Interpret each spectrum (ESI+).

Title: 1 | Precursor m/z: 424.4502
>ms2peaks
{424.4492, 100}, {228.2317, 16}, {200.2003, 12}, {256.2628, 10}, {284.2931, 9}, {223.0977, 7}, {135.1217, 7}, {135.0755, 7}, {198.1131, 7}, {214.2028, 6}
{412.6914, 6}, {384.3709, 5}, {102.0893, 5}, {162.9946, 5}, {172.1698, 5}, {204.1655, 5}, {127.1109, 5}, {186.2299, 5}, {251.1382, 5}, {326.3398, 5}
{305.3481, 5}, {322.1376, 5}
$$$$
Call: Ion formula probably C28H58NO+. This scan alone may not settle the call. tR 650 s.

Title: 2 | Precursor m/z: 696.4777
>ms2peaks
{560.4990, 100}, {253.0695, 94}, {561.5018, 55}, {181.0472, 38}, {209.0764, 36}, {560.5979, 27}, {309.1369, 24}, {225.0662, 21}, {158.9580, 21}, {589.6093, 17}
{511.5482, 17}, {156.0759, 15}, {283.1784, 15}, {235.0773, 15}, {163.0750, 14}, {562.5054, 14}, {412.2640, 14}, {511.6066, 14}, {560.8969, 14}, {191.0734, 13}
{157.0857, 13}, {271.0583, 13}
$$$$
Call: Fragments with one fitting formula: 156.0759 C6H10N3O2+. tR 655 s.

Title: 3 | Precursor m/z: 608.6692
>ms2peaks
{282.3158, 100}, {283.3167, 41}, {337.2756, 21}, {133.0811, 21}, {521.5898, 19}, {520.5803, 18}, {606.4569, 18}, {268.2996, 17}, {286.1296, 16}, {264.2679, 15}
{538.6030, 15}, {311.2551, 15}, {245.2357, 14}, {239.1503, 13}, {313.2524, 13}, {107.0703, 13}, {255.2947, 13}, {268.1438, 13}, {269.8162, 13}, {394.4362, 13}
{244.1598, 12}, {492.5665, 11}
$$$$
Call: Ion formula probably C41H86NO+. Some main peaks are unassigned, so the spectrum may be mixed. tR 656 s.

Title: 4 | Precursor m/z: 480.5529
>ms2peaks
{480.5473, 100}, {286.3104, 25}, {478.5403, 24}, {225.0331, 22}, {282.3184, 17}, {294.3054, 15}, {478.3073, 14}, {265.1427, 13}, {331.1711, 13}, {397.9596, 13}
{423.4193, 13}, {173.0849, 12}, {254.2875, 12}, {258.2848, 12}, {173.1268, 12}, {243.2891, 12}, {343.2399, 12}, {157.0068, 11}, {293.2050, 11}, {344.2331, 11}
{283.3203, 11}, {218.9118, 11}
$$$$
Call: Ion formula probably C33H70N+. This scan alone may not settle the call. Some main peaks are unassigned, so the spectrum may be mixed. tR 675 s.

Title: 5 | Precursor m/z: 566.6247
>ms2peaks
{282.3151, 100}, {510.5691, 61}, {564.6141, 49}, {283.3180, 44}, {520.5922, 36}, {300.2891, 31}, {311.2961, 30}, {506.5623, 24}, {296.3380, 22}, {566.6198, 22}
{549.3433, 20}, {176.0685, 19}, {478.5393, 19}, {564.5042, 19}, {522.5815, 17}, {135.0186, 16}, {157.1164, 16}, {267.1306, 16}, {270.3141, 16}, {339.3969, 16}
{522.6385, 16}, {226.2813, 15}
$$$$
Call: Ion formula probably C38H80NO+. Some main peaks are unassigned, so the spectrum may be mixed. tR 677 s.

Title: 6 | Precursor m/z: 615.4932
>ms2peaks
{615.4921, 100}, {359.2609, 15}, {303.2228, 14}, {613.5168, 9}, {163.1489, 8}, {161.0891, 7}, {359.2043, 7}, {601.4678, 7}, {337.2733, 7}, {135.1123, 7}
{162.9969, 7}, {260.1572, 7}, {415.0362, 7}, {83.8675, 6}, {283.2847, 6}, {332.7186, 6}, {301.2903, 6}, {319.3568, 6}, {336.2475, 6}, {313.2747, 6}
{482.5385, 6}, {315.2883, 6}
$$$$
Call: Ion formula probably C37H68NaO5+. Another ion of the same compound would help confirm this. tR 701 s.

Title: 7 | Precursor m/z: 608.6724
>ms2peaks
{282.3146, 100} <C19H40N+>, {283.3177, 25}, {520.5731, 18}, {284.2935, 18} <C18H38NO+>, {539.6046, 14}, {254.2889, 14}, {255.2859, 12}, {605.5973, 12}, {507.4576, 11}, {492.5606, 10}
{266.2729, 9}, {361.2813, 9}, {455.5115, 9}, {209.0462, 9}, {606.5747, 9}, {218.1238, 9}, {297.3372, 9}, {285.2904, 8}, {357.1974, 8}, {225.1489, 8}
{326.3732, 8}, {176.9712, 8}
$$$$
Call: Ion formula probably C41H86NO+. This scan alone may not settle the call. tR 736 s.

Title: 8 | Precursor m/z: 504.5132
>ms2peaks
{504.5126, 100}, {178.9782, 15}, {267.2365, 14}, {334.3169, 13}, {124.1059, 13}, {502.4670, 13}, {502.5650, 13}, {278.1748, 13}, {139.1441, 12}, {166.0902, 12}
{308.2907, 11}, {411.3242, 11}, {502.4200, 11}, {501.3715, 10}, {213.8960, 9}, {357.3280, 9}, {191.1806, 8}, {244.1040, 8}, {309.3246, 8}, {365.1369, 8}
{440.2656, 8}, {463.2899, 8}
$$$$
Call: Ion formula probably C32H67NNaO+. Another ion of the same compound would help confirm this. tR 758 s.

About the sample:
Species named by the depositors: Pseudomonas aeruginosa group
Instrument: maXis
Sample: material: sputum culture in artificial CF medium; setting: pH 5; health: cystic fibrosis
Title: WinCF pH Experiments
